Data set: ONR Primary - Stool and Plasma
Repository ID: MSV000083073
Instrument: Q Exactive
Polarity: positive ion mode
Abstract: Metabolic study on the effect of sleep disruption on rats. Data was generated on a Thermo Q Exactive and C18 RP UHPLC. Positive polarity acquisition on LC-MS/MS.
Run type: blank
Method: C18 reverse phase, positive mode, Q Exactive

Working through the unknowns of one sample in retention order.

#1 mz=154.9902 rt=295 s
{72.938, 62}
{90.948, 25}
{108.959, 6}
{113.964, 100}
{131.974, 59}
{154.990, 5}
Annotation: Likely inorganic or metal-containing ion. (p = 0.80)

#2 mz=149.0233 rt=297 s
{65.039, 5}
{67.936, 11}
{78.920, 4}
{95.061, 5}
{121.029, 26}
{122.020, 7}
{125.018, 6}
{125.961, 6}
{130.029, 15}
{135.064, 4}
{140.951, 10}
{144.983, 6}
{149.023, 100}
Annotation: Losses from the precursor: CO to 121.029. The ion is C8H5O3+. This scan alone may not settle the call.

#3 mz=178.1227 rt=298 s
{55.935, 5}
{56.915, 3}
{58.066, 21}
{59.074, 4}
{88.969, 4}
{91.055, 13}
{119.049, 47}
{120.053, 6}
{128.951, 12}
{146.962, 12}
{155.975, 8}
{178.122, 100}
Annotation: Losses from the precursor: C3H9N to 119.049. Fragment formulas: 119.049 C8H7O+, 58.066 C3H8N+. [M]+ of C11H16NO; a weak lead is trimethyl(phenacyl)azanium, C[N+](C)(C)CC(=O)c1ccccc1 or something close to it. (p = 0.51).
Possible structures for C11H16NO [M]+ (probability): trimethyl(phenacyl)azanium, C[N+](C)(C)CC(=O)c1ccccc1 44% | other 56%

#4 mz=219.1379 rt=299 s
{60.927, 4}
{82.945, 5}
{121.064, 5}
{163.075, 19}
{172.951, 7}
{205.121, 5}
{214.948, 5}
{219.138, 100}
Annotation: Losses from the precursor: C4H8 to 163.075. The ion is C14H19O2+.

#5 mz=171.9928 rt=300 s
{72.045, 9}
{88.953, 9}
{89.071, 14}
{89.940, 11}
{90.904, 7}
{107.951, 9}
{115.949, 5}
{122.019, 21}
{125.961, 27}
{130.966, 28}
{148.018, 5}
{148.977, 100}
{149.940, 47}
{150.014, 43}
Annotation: Likely inorganic or metal-containing ion. (p = 0.80)

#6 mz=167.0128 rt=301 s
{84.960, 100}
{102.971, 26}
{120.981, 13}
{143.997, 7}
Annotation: Likely inorganic or metal-containing ion. (p = 0.80)

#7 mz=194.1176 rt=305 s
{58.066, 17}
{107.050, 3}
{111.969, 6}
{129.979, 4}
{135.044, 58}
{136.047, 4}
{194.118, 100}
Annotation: Losses from the precursor: C3H9N to 135.044. The ion is C11H16NO2+. This scan alone may not settle the call. (p = 0.97).
Possible structures for C11H16NO2 [M]+ (probability): (4-carboxyphenyl)methyl-trimethylazanium, C[N+](C)(C)Cc1ccc(C(=O)O)cc1 47% | other 53%

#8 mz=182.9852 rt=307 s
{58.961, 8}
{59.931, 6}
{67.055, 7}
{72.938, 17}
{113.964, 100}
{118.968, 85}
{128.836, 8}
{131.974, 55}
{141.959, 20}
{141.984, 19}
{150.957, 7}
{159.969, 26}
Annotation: Likely inorganic or metal-containing ion. (p = 0.80)

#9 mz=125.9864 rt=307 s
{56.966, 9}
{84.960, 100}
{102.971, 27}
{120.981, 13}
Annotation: Probably not a sample metabolite as such: calcium adduct ion, CaC3H4NO2+. (p = 0.65)

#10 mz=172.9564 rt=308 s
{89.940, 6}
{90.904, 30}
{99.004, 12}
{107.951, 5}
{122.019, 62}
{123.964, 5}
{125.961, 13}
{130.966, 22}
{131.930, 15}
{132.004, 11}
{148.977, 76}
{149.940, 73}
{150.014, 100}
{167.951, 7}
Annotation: Likely inorganic or metal-containing ion. (p = 0.80)

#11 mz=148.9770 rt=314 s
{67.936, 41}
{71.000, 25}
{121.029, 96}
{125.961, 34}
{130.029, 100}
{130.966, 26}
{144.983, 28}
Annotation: Likely inorganic or metal-containing ion. This scan alone may not settle the call. (p = 0.78)

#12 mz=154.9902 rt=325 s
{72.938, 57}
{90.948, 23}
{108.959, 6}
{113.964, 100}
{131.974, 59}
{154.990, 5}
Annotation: Likely inorganic or metal-containing ion. (p = 0.80)

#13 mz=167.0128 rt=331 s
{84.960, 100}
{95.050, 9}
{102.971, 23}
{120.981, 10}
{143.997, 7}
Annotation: Likely inorganic or metal-containing ion. (p = 0.80)

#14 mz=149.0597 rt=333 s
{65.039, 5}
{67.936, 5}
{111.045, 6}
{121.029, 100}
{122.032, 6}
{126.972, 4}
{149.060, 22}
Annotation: Losses from the precursor: C2H4 to 121.029. Ion formula probably C9H9O2+. (p = 0.71).
Possible structures for C9H10O3 [M+H-H2O]+ (probability): 4-ethoxybenzoic acid, CCOc1ccc(C(=O)O)cc1 24% | other 76%

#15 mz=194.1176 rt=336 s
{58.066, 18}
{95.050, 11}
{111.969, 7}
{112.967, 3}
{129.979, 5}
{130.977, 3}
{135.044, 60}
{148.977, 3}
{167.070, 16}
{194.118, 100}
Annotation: Losses from the precursor: C3H9N to 135.044. The ion is C11H16NO2+. This scan alone may not settle the call. (p = 0.95)
